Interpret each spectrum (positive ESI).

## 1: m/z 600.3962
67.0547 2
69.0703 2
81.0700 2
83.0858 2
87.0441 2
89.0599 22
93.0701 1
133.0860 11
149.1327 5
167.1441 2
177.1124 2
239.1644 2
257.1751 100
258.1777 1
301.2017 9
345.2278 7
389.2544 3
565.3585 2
Fragments with one fitting formula: 133.0860 C6H13O3+, 89.0599 C4H9O2+. Possible markers: 89.0599 (polyethylene glycol unit). Retention time: 4.2 min.

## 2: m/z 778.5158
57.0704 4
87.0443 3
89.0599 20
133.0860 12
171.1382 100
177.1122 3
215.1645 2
[M+NH4]+ of C36H72O16, probably CCCCCCCC(=O)OCCOCCOCCOCCOCCOCCOCCOCCOCCOCCOCCOCCOCCOCCO. Likely class: Fatty Acyls. Retention time: 4.6 min.
Structure candidates for C36H72O16 [M+NH4]+, most likely first: CCCCCCCC(=O)OCCOCCOCCOCCOCCOCCOCCOCCOCCOCCOCCOCCOCCOCCO 0.71 | CCCCC(CC)C(=O)OCCOCCOCCOCCOCCOCCOCCOCCOCCOCCOCCOCCOCCOCCO 0.04 | other 0.25
Peak formulas, by exact mass: m/z 171.1382 C10H19O2+ (*CCOC(=O)CCCCCCC) | m/z 133.0860 C6H13O3+ (*CCOCCOCCO) | m/z 89.0599 C4H9O2+ (*CCOCCO)

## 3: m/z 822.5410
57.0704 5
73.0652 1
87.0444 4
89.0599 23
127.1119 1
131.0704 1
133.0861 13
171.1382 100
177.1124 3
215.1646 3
[M+NH4]+ of C38H76O17, probably CCCCCCCC(=O)OCCOCCOCCOCCOCCOCCOCCOCCOCCOCCOCCOCCOCCOCCOCCO. Likely class: Fatty Acyls. Retention time: 4.6 min.
Structure candidates for C38H76O17 [M+NH4]+, most likely first: CCCCCCCC(=O)OCCOCCOCCOCCOCCOCCOCCOCCOCCOCCOCCOCCOCCOCCOCCO 0.72 | CCCCC(CC)C(=O)OCCOCCOCCOCCOCCOCCOCCOCCOCCOCCOCCOCCOCCOCCOCCO 0.04 | other 0.24
Peak formulas, by exact mass: m/z 171.1382 C10H19O2+ (*CCOC(=O)CCCCCCC) | m/z 133.0861 C6H13O3+ (*CCOCCOCCO) | m/z 89.0599 C4H9O2+ (*CCOCCO) | m/z 87.0444 C4H7O2+ | m/z 57.0704 C4H9+ (*CCCC)

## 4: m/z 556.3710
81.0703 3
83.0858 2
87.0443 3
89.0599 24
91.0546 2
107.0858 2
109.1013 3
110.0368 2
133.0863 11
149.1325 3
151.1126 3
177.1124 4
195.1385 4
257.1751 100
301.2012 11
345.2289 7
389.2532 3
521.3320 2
Fragments with one fitting formula: 133.0863 C6H13O3+, 89.0599 C4H9O2+. Possible markers: 89.0599 (polyethylene glycol unit). Retention time: 4.2 min.

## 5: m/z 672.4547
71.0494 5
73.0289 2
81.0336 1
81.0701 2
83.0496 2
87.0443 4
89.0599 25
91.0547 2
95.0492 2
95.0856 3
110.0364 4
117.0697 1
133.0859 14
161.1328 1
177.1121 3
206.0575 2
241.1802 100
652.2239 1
Likely formula C32H62O13 ([M+NH4]+, ion C32H66NO13+). Retention time: 4.4 min.
Peak formulas, by exact mass: m/z 241.1802 C14H25O3+ | m/z 133.0859 C6H13O3+ | m/z 89.0599 C4H9O2+ | m/z 71.0494 C4H7O+

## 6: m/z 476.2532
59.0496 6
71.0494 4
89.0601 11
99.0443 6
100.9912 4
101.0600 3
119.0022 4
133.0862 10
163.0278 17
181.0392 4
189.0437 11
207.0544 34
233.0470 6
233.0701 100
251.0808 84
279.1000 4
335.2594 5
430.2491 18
Neutral losses: CH2O2 to 430.2491. Fragments with one fitting formula: 133.0862 C6H13O3+, 99.0443 C5H7O2+, 89.0601 C4H9O2+, 59.0496 C3H7O+. Retention time: 4.3 min.

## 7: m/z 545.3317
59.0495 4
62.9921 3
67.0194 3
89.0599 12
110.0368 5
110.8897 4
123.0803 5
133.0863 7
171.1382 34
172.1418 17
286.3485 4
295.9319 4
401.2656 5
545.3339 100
Fragments with one fitting formula: 171.1382 C10H19O2+, 133.0863 C6H13O3+, 123.0803 C8H11O+, 89.0599 C4H9O2+, 59.0495 C3H7O+. Possible markers: 133.0863 (polyethylene glycol unit), 89.0599 (polyethylene glycol unit). Retention time: 4.5 min.

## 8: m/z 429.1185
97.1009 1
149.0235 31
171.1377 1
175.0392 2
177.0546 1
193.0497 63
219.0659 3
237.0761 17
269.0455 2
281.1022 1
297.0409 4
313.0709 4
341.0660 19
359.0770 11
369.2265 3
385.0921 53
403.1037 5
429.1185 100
Likely formula C22H20O9 ([M+H]+, ion C22H21O9+). Likely class: Carboxylic acids and derivatives. Retention time: 4.6 min.
Structure candidates for C22H20O9 [M+H]+, most likely first: O=C1OCCOCCOC(=O)c2cccc(c2)C(=O)OCCOC(=O)c2cccc1c2 0.27 | O=C1OCCOCCOC(=O)c2ccc(cc2)C(=O)OCCOC(=O)c2ccc1cc2 0.27 | other 0.46
Peak formulas, by exact mass: m/z 429.1185 C22H21O9+ precursor | m/z 403.1037 C20H19O9+ (loss of C2H2) | m/z 385.0921 C20H17O8+ (loss of C2H4O) | m/z 359.0770 C18H15O8+ (loss of C4H6O) | m/z 341.0660 C18H13O7+ (loss of C4H8O2) | m/z 313.0709 C17H13O6+ | m/z 297.0409 C16H9O6+ | m/z 237.0761 C12H13O5+ | m/z 219.0659 C12H11O4+ | m/z 193.0497 C10H9O4+ | m/z 149.0235 C8H5O3+

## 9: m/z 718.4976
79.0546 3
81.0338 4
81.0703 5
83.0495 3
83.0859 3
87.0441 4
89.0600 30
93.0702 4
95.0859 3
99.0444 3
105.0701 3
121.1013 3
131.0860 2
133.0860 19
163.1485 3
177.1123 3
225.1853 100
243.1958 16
Tentative composition C34H72NO14+. Retention time: 4.3 min.
Peak formulas, by exact mass: m/z 243.1958 C14H27O3+ | m/z 225.1853 C14H25O2+ | m/z 133.0860 C6H13O3+ | m/z 93.0702 C7H9+ | m/z 89.0600 C4H9O2+ | m/z 81.0703 C6H9+ | m/z 81.0338 C5H5O+

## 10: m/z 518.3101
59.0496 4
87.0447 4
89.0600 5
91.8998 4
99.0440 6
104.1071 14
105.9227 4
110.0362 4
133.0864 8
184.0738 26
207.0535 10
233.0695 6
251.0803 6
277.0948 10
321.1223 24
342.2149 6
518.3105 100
Fragments with one fitting formula: 133.0864 C6H13O3+, 104.1071 C5H14NO+, 99.0440 C5H7O2+, 89.0600 C4H9O2+, 87.0447 C4H7O2+, 59.0496 C3H7O+. Possible markers: 133.0864 (polyethylene glycol unit), 104.1071 (choline), 89.0600 (polyethylene glycol unit). Retention time: 4.4 min.

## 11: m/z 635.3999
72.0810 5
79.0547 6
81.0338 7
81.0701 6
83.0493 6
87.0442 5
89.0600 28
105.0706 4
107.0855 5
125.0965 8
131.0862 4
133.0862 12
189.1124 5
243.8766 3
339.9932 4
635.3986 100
Likely formula C30H60O12 ([M+Na]+, ion C30H60NaO12+). Another ion of the same compound would help confirm this. Retention time: 4.3 min.
Peak formulas, by exact mass: m/z 635.3986 C30H60NaO12+ precursor | m/z 189.1124 C9H17O4+ | m/z 133.0862 C6H13O3+ | m/z 131.0862 C10H11+ | m/z 125.0965 C8H13O+ | m/z 107.0855 C8H11+ | m/z 105.0706 C8H9+ | m/z 89.0600 C4H9O2+ | m/z 87.0442 C4H7O2+ | m/z 83.0493 C5H7O+ | m/z 81.0701 C6H9+ | m/z 81.0338 C5H5O+ | m/z 79.0547 C6H7+

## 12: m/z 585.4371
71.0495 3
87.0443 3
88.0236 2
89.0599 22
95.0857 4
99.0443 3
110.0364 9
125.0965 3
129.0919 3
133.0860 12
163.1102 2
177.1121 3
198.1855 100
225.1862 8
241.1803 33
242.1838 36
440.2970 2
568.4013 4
Fragments with one fitting formula: 133.0860 C6H13O3+, 89.0599 C4H9O2+. Possible markers: 89.0599 (polyethylene glycol unit). Retention time: 4.4 min.

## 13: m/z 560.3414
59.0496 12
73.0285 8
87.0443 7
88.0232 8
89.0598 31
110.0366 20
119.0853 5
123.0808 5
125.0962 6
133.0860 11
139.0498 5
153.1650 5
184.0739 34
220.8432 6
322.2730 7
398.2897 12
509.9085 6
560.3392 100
Neutral losses: C6H10O5 to 398.2897. Fragments with one fitting formula: 139.0498 C6H7N2O2+, 133.0860 C6H13O3+, 125.0962 C8H13O+, 123.0808 C8H11O+, 119.0853 C9H11+, 89.0598 C4H9O2+, 87.0443 C4H7O2+, 73.0285 C3H5O2+, 59.0496 C3H7O+. Possible markers: 133.0860 (polyethylene glycol unit), 89.0598 (polyethylene glycol unit). Retention time: 4.4 min.

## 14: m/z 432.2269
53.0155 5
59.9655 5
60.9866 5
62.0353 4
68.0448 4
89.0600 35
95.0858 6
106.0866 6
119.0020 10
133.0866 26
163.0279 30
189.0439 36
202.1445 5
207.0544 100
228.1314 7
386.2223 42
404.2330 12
Neutral losses: CO to 404.2330, CH2O2 to 386.2223. Fragments with one fitting formula: 133.0866 C6H13O3+, 106.0866 C4H12NO2+, 95.0858 C7H11+, 89.0600 C4H9O2+. Possible markers: 133.0866 (polyethylene glycol unit), 89.0600 (polyethylene glycol unit). Retention time: 4.3 min.

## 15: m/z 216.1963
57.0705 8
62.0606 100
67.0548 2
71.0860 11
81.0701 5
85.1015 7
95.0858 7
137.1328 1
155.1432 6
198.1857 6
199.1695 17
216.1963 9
Tentatively NAE 10:0, CCCCCCCCCC(=O)NCCO (C12H25NO2, [M+H]+). Likely class: Organonitrogen compounds. Retention time: 4.2 min.
Structure candidates for C12H25NO2 [M+H]+, most likely first: NAE 10:0, CCCCCCCCCC(=O)NCCO 0.67 | 1-(2-hydroxyethylamino)dec-1-en-2-ol, CCCCCCCCC(O)=CNCCO 0.03 | other 0.30
Peak formulas, by exact mass: m/z 216.1963 C12H26NO2+ precursor | m/z 199.1695 C12H23O2+ (loss of NH3) | m/z 198.1857 C12H24NO+ (loss of H2O) | m/z 155.1432 C10H19O+ (loss of C2H7NO) | m/z 95.0858 C7H11+ | m/z 85.1015 C6H13+ | m/z 81.0701 C6H9+ | m/z 71.0860 C5H11+ | m/z 62.0606 C2H8NO+ | m/z 57.0705 C4H9+

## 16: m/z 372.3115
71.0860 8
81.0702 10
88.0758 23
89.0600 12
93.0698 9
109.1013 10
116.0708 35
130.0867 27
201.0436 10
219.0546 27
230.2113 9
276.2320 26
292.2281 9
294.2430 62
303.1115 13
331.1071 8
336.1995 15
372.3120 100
Tentative composition C21H42NO4+. Likely class: Fatty Acyls. Retention time: 4.4 min.
Structure candidates for C21H38O4 [M+NH4]+, most likely first: Rioprostil, CCCCC(C)(O)CC=CC1C(O)CC(=O)C1CCCCCCCO 0.10 | other 0.90
Peak formulas, by exact mass: m/z 372.3120 C21H42NO4+ precursor | m/z 294.2430 C18H32NO2+ (loss of C3H10O2) | m/z 292.2281 C18H30NO2+ (loss of C3H12O2) | m/z 276.2320 C18H30NO+ (loss of C3H12O3) | m/z 230.2113 C13H28NO2+ | m/z 130.0867 C6H12NO2+ | m/z 116.0708 C5H10NO2+ | m/z 109.1013 C8H13+ | m/z 93.0698 C7H9+ | m/z 88.0758 C4H10NO+ | m/z 81.0702 C6H9+ | m/z 71.0860 C5H11+

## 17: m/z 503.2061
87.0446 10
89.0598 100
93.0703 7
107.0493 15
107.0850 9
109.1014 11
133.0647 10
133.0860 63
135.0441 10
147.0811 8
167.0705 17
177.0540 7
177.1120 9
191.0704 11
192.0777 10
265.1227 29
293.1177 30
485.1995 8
Formula candidates: C30H31O7+, score 0.77. Under C30H31O7+: fragments: 293.1177 C19H17O3+, 265.1227 C18H17O2+, 191.0704 C11H11O3+, 177.0540 C10H9O3+, 167.0705 C9H11O3+, 147.0811 C10H11O+, 135.0441 C8H7O2+, 133.0647 C9H9O+, 109.1014 C8H13+, 107.0850 C8H11+, 107.0493 C7H7O+, 93.0703 C7H9+, 87.0446 C4H7O2+. Retention time: 4.5 min.

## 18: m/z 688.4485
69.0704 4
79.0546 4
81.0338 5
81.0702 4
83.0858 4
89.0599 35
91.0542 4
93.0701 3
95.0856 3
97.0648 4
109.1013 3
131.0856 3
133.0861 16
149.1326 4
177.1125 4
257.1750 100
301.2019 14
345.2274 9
Formula candidates: C32H66NO14+, score 0.56. Top candidate: [M+NH4]+ of C32H62O14. Under C32H66NO14+: assigned ions: 345.2274 C18H33O6+, 301.2019 C16H29O5+, 257.1750 C14H25O4+, 133.0861 C6H13O3+, 89.0599 C4H9O2+, 83.0858 C6H11+, 81.0702 C6H9+, 81.0338 C5H5O+, 79.0546 C6H7+. Retention time: 4.2 min.

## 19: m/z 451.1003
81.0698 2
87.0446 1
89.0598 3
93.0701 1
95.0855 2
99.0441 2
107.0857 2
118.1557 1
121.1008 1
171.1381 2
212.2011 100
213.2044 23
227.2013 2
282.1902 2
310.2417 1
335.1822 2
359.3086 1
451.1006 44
The ion is C22H20NaO9+. Another ion of the same compound would help confirm this. Much of the strong signal is not assigned to this ion. Retention time: 4.6 min.

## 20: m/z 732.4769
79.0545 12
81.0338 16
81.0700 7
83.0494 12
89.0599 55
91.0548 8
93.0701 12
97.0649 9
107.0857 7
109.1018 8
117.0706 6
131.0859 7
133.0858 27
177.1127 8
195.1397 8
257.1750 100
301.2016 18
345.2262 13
Fragments with one fitting formula: 133.0858 C6H13O3+, 131.0859 C10H11+, 117.0706 C9H9+, 109.1018 C8H13+, 107.0857 C8H11+, 97.0649 C6H9O+, 93.0701 C7H9+, 91.0548 C7H7+, 89.0599 C4H9O2+, 83.0494 C5H7O+, 81.0700 C6H9+, 81.0338 C5H5O+, 79.0545 C6H7+. Possible markers: 133.0858 (polyethylene glycol unit), 89.0599 (polyethylene glycol unit). Retention time: 4.3 min.

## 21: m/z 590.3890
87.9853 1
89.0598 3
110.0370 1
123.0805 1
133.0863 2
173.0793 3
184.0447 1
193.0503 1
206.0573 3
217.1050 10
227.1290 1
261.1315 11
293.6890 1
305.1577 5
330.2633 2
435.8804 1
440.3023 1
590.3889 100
Tentative composition C30H56NO10+. Another ion of the same compound would help confirm this. Retention time: 4.3 min.

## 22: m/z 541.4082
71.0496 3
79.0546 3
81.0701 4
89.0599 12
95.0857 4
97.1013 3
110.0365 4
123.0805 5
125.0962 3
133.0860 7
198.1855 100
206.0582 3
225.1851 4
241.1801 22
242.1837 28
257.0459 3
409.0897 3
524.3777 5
Fragments with one fitting formula: 133.0860 C6H13O3+, 89.0599 C4H9O2+. Retention time: 4.4 min.

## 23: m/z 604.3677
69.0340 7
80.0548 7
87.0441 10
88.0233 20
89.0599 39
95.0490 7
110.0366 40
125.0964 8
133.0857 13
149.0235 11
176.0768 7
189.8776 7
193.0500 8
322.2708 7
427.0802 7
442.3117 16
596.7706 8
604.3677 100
Fragments with one fitting formula: 133.0857 C6H13O3+, 125.0964 C8H13O+, 95.0490 C6H7O+, 89.0599 C4H9O2+, 87.0441 C4H7O2+, 69.0340 C4H5O+. Possible markers: 133.0857 (polyethylene glycol unit), 89.0599 (polyethylene glycol unit). Retention time: 4.4 min.

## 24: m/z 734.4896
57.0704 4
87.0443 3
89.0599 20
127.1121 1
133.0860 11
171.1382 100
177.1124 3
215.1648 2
[M+NH4]+ of C34H68O15, probably CCCCCCCC(=O)OCCOCCOCCOCCOCCOCCOCCOCCOCCOCCOCCOCCOCCO. Likely class: Fatty Acyls. Retention time: 4.5 min.
Structure candidates for C34H68O15 [M+NH4]+, most likely first: CCCCCCCC(=O)OCCOCCOCCOCCOCCOCCOCCOCCOCCOCCOCCOCCOCCO 0.72 | CCCCC(CC)C(=O)OCCOCCOCCOCCOCCOCCOCCOCCOCCOCCOCCOCCOCCO 0.04 | other 0.24
Peak formulas, by exact mass: m/z 171.1382 C10H19O2+ (*CCOC(=O)CCCCCCC) | m/z 133.0860 C6H13O3+ (*CCOCCOCCO) | m/z 89.0599 C4H9O2+ (*CCOCCO)

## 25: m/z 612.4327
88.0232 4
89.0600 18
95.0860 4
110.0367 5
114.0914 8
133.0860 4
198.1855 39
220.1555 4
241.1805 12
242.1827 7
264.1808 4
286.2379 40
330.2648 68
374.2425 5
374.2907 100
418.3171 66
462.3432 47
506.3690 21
Formula candidates: C30H62NO11+, score 0.51. Under C30H62NO11+: fragment formulas: 506.3690 C26H52NO8+, 462.3432 C24H48NO7+, 418.3171 C22H44NO6+, 374.2907 C20H40NO5+, 330.2648 C18H36NO4+, 286.2379 C16H32NO3+, 241.1805 C14H25O3+, 198.1855 C12H24NO+, 133.0860 C6H13O3+, 95.0860 C7H11+, 89.0600 C4H9O2+. Retention time: 4.4 min.

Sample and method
Organism or sample type: Homo sapiens
Acquired on: Q Exactive
Study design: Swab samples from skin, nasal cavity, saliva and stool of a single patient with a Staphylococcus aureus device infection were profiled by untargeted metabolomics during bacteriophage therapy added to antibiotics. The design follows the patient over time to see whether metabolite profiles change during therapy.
Time: day 18
Method: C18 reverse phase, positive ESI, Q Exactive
Clinical group: Staphylococcus aureus device infection
Treatment: bacteriophage therapy with antibiotics
Extract: methanol-water (4:1)
Material: saliva swab
Data set: Bacteriophage
